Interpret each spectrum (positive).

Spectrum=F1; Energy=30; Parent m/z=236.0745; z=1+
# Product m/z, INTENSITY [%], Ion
219.048, 100, C12H11O2S+ loss of NH3
141.001, 26, C6H5O2S+ loss of C6H9N
200.166, 11, 
199.863, 5, 
95.966, 5, 
Call: Best ion formula, uncertain: C12H14NO2S+. tR 159 s.

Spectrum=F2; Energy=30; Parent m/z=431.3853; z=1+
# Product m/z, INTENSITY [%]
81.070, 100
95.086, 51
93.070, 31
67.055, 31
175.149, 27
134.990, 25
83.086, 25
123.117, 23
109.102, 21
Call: By mass alone: 123.117 C9H15+, 109.102 C8H13+, 95.086 C7H11+, 93.070 C7H9+, 83.086 C6H11+, 81.070 C6H9+, 67.055 C5H7+. Formula: undetermined. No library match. tR 159 s.

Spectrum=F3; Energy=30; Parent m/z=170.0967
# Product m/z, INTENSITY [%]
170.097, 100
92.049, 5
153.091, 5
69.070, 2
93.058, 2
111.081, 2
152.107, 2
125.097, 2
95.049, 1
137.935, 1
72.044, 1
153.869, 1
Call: The ion is C12H12N+. Possibly formed in the source. tR 161 s.

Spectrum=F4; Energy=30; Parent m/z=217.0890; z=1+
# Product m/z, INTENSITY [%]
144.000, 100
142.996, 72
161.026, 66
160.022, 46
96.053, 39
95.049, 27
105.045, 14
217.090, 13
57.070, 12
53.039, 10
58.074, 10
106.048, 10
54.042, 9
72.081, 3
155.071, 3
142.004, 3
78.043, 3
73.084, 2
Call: Probably not a sample metabolite as such: magnesium adduct ion, MgC4H16N3O4Na+. tR 162 s.

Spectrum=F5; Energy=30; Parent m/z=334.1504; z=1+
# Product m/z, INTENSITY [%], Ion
127.039, 100, C6H7O3+
201.159, 35, 
109.029, 33, C6H5O2+
334.151, 24, C14H24NO8+ precursor
314.238, 18, 
Call: Best ion formula, uncertain: C14H24NO8+. tR 162 s.

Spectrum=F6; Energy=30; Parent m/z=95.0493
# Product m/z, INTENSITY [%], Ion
95.049, 100, C6H7O+ precursor
67.055, 31, C5H7+ loss of CO
70.068, 17, 
Call: Tentatively Phenol, Oc1ccccc1 (C6H6O, [M+H]+). A better scan would help confirm this. tR 164 s.
Possible structures for C6H6O [M+H]+ (probability): Phenol, Oc1ccccc1 (0.64); bicyclo[2.2.0]hex-5-en-2-one, O=C1CC2C=CC12 (0.03); not listed (0.33)

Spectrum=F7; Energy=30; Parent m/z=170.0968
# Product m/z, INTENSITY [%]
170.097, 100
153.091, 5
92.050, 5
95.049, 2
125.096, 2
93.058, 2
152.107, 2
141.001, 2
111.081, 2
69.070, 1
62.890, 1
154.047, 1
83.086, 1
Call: The ion is C12H12N+. Possibly formed in the source. tR 165 s.

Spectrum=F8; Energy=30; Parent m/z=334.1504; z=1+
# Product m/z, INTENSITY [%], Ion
127.039, 100, C6H7O3+
109.029, 25, C6H5O2+
304.179, 18, 
203.864, 15, 
54.035, 12, C3H4N+
Call: Best ion formula, uncertain: C14H24NO8+. tR 165 s.
Possible structures (probability): COC1OC(COC(=O)CNC(=O)OC(C)(C)C)C(O)C(O)C1O as [M+H-H2O]+ (0.14); CCNC1OC(COC(C)=O)C(OC(C)=O)C(O)C1OC(C)=O as [M+H]+ (0.05); COCC1OC(OC)C(NC(C)=O)C(OC(C)=O)C1OC(C)=O as [M+H]+ (0.04); not listed (0.77)

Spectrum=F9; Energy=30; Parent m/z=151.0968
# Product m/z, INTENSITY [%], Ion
89.060, 100, C4H9O2+ (*CCOCCO)
151.096, 4, C6H15O4+ precursor
107.071, 4, 
125.926, 2, 
Call: Likely Triethylene glycol, OCCOCCOCCO (C6H14O4, [M+H]+). Class: Organooxygen compounds. tR 165 s.
Possible structures for C6H14O4 [M+H]+ (probability): Triethylene glycol, OCCOCCOCCO (0.81); not listed (0.19)

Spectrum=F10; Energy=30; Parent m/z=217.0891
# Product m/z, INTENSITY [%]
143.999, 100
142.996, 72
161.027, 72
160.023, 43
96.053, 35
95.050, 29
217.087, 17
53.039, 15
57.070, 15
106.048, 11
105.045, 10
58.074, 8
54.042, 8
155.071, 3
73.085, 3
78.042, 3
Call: Probably not a sample metabolite as such: magnesium adduct ion, MgC4H16N3O4Na+. tR 165 s.

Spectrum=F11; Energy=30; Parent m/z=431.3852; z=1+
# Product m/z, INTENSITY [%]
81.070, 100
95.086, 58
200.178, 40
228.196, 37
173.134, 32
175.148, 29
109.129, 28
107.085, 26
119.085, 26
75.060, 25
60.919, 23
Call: By mass alone: 95.086 C7H11+, 81.070 C6H9+. Formula: undetermined. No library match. tR 166 s.

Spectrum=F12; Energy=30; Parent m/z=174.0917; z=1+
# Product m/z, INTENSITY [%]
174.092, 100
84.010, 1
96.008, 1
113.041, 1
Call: Best ion formula, uncertain: C11H12NO+. tR 167 s.

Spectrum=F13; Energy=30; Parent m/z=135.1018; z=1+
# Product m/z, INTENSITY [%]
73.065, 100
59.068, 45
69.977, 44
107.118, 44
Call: Ion C6H15O3+, likely [M+H]+ of C6H14O3; structure open. Much of the strong signal is not assigned to this ion. tR 167 s.

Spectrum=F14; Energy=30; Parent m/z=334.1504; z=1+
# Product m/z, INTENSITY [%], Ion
127.040, 100, C6H7O3+
334.148, 14, C14H24NO8+ precursor
203.861, 14, 
264.737, 13, 
Call: Best ion formula, uncertain: C14H24NO8+. tR 168 s.

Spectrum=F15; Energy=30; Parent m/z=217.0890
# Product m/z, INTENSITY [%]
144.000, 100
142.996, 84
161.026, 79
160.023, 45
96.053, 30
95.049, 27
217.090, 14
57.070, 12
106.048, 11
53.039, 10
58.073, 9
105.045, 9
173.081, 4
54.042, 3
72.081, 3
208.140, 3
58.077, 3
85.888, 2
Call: Probably not a sample metabolite as such: magnesium adduct ion, MgC4H16N3O4Na+. tR 169 s.

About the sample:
Species: Homo sapiens
Acquired on: Thermo Q Exactive Plus Orbitrap
Material: jejunum lumen supernatant
Method: HILIC, positive mode
Time: time point 1
Run details: factor: Time point 1
Dataset: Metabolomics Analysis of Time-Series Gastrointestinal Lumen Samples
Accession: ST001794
